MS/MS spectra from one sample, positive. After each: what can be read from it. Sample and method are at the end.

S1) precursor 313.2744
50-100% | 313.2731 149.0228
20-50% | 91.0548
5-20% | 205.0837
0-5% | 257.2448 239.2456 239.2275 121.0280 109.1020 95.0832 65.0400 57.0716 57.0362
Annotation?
The ion is C19H37O3+. Possibly formed in the source. Eluted at 503 s.

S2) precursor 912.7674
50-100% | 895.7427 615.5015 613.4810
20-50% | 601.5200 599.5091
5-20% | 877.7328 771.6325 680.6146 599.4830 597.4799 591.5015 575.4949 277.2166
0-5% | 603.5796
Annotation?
The ion is C57H102NO7+. A better scan would help confirm this. Eluted at 558 s.

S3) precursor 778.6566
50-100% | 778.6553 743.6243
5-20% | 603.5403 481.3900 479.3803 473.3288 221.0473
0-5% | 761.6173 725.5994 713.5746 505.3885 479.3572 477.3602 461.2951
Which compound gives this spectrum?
Tentative composition C47H88NO7+. A better scan would help confirm this. Eluted at 507 s.

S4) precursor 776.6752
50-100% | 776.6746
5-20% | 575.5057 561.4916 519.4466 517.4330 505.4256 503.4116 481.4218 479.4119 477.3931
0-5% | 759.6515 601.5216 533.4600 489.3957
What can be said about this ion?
The ion is C48H90NO6+. Likely class: Glycerolipids. Estimated probability 0.99. Eluted at 572 s.
Annotated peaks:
  477.3931: C30H53O4+
  481.4218: C30H57O4+
  489.3957: C31H53O4+
  503.4116: C32H55O4+
  505.4256: C32H57O4+
  575.5057: C37H67O4+
  601.5216: C39H69O4+
  759.6515: C48H87O6+ (loss of NH3)
  776.6746: C48H90NO6+ (precursor)

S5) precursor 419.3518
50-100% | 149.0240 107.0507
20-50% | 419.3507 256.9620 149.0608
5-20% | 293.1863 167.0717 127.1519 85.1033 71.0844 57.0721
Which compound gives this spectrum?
Tentative composition C27H47O3+. Possibly formed in the source. Eluted at 495 s.

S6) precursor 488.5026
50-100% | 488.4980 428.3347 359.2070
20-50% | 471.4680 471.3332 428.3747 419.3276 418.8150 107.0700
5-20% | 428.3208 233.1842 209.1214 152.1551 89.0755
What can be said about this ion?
Tentative composition C30H66NO3+. A better scan would help confirm this. Eluted at 487 s.

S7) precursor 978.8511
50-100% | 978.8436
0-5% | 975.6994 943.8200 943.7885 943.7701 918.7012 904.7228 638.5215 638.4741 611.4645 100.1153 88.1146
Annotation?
Tentative composition C63H112NO6+. Eluted at 609 s.

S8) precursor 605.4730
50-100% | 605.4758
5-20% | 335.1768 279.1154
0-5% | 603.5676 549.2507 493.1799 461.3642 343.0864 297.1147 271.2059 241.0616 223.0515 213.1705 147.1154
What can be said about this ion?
The ion is C35H66NaO6+. This ion alone may not settle the call. Eluted at 471 s.

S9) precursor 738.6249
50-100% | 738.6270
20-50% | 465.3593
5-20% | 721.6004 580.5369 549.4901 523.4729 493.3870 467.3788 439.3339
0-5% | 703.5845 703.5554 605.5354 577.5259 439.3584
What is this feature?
Tentative composition C44H84NO7+. Eluted at 484 s.
Annotated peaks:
  465.3593: C28H49O5+
  493.3870: C30H53O5+
  523.4729: C33H63O4+
  549.4901: C35H65O4+
  605.5354: C35H73O7+
  703.5845: C44H79O6+ (loss of H2O + NH3)
  721.6004: C44H81O7+ (loss of NH3)
  738.6270: C44H84NO7+ (precursor)

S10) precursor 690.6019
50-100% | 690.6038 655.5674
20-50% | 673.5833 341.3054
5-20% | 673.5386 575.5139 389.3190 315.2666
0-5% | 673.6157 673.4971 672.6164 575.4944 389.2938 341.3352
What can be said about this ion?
Tentative composition C43H80NO5+. Eluted at 509 s.
Annotated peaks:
  315.2666: C22H35O+
  341.3054: C21H41O3+
  655.5674: C43H75O4+ (loss of H2O + NH3)
  690.6038: C43H80NO5+ (precursor)

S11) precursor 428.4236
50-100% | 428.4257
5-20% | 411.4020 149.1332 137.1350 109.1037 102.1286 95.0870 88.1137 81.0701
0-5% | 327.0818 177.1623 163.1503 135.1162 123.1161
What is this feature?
Tentative composition C30H54N+. A better scan would help confirm this. Eluted at 516 s.

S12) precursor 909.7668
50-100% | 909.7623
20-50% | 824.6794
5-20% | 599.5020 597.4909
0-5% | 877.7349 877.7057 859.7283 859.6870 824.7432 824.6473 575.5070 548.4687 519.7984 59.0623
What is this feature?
Tentative composition C57H101N2O6+. This ion alone may not settle the call. Eluted at 593 s.

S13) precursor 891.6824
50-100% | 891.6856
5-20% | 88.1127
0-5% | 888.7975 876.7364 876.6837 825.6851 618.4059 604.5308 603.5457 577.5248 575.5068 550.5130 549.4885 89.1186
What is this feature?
The ion is C55H96KO6+. This ion alone may not settle the call. Eluted at 606 s.

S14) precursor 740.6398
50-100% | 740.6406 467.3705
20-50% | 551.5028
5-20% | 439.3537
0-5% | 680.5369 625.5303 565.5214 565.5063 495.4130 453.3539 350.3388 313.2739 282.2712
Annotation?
Tentative composition C44H86NO7+. Eluted at 506 s.
Annotated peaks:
  467.3705: C28H51O5+
  551.5028: C35H67O4+
  740.6406: C44H86NO7+ (precursor)

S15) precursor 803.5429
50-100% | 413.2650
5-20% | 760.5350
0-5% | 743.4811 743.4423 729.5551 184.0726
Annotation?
Tentative composition C48H76NaO8+. Estimated probability 0.81. Eluted at 469 s.
Annotated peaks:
  413.2650: C24H38NaO4+

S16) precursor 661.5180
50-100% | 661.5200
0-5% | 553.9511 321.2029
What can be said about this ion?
The ion is C39H74KO5+. This ion alone may not settle the call. Eluted at 511 s.

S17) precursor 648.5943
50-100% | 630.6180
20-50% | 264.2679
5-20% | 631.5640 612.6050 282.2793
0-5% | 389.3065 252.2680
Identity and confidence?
The ion is C41H78NO4+. Much of the strong signal is not assigned to this ion. Eluted at 506 s.

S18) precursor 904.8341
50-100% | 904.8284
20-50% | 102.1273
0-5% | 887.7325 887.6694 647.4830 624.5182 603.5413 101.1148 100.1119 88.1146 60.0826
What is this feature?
Tentative composition C57H110NO6+. Estimated probability 0.86. Eluted at 611 s.

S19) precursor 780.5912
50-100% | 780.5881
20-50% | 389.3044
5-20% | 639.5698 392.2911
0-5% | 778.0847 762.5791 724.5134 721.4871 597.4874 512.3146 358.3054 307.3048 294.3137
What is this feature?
Tentatively the lipid PE O-40:5 (C45H82NO7P, [M+H]+). Estimated probability 0.52. Eluted at 460 s.
Annotated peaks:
  389.3044: C25H41O3+
  392.2911: C20H43NO4P+
  512.3146: C27H47NO6P+
  639.5698: C43H75O3+
  762.5791: C45H81NO6P+ (loss of H2O)
  780.5881: C45H83NO7P+ (precursor)

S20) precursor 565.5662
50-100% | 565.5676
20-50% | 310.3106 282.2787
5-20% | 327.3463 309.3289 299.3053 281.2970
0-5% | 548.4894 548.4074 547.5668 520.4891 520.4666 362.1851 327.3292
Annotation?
[M+H]+ of C36H72N2O2; probably N-[2-(hexadecanoylamino)ethyl]octadecanamide, CCCCCCCCCCCCCCCCCC(=O)NCCNC(=O)CCCCCCCCCCCCCCC or a near isomer. A better scan would help confirm this. Estimated probability 0.74. Eluted at 465 s.
Candidates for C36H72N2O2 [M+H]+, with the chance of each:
  N-[2-(hexadecanoylamino)ethyl]octadecanamide, CCCCCCCCCCCCCCCCCC(=O)NCCNC(=O)CCCCCCCCCCCCCCC, p=0.74
  not listed, p=0.26
Annotated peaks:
  282.2787: C18H36NO+
  299.3053: C18H39N2O+
  310.3106: C20H40NO+
  565.5676: C36H73N2O2+ (precursor)

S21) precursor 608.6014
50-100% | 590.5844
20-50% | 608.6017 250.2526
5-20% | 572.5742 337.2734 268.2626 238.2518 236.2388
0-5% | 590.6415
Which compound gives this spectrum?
Tentatively the lipid Cer 39:1;O2 (C39H77NO3, [M+H]+). Estimated probability 0.60. Eluted at 496 s.
Annotated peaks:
  238.2518: C16H32N+
  250.2526: C17H32N+
  268.2626: C17H34NO+
  572.5742: C39H74NO+ (loss of 2 H2O)
  590.5844: C39H76NO2+ (loss of H2O)
  608.6017: C39H78NO3+ (precursor)

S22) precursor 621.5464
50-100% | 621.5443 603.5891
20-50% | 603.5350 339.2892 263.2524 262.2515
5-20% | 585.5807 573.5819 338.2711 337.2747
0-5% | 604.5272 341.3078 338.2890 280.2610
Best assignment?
Tentative composition C39H73O5+. Much of the strong signal is not assigned to this ion. Eluted at 485 s.

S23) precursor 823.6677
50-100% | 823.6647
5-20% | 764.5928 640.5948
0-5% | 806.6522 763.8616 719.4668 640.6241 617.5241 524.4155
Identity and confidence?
C46H93N2NaO6P+; most likely C46H93N2O6P as [M+Na]+. No structure assigned. Estimated probability 0.95. Eluted at 479 s.
Annotated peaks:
  764.5928: C43H84NNaO6P+ (loss of C3H9N)
  823.6647: C46H93N2NaO6P+ (precursor)

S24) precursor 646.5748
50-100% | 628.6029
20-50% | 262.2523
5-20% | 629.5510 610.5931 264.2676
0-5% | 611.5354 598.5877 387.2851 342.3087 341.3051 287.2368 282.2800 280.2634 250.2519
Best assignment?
The ion is C41H76NO4+. Eluted at 488 s.

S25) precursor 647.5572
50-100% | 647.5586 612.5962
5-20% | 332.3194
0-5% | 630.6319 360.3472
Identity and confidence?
Tentative composition C39H76NaO5+. Eluted at 534 s.

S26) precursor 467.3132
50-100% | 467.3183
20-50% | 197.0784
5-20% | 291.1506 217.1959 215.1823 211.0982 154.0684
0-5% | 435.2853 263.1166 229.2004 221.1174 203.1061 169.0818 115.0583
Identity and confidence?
Mass differences fit CH4O to 435.2853. Eluted at 602 s.

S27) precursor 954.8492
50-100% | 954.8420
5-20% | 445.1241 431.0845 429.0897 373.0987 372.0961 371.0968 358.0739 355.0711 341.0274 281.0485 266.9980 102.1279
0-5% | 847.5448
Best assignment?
Small ions: 102.1279 C6H16N+. Eluted at 607 s.

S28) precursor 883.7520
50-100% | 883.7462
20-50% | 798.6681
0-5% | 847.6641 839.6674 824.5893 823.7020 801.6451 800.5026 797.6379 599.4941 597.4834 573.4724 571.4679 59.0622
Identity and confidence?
Tentative composition C55H99N2O6+. This ion alone may not settle the call. Estimated probability 0.69. Eluted at 591 s.
Annotated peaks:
  571.4679: C32H63N2O6+
  597.4834: C34H65N2O6+
  798.6681: C51H90O6+•
  883.7462: C55H99N2O6+ (precursor)

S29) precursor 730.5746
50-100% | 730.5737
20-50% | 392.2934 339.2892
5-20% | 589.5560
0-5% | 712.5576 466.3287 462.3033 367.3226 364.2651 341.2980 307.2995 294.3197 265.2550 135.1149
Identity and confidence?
Tentatively the lipid PE O-36:2 (C41H80NO7P, [M+H]+). Estimated probability 0.54. Eluted at 463 s.
Annotated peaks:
  307.2995: C21H39O+
  339.2892: C21H39O3+
  589.5560: C39H73O3+
  730.5737: C41H81NO7P+ (precursor)

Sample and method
Organism listed for the study: Homo sapiens
Project: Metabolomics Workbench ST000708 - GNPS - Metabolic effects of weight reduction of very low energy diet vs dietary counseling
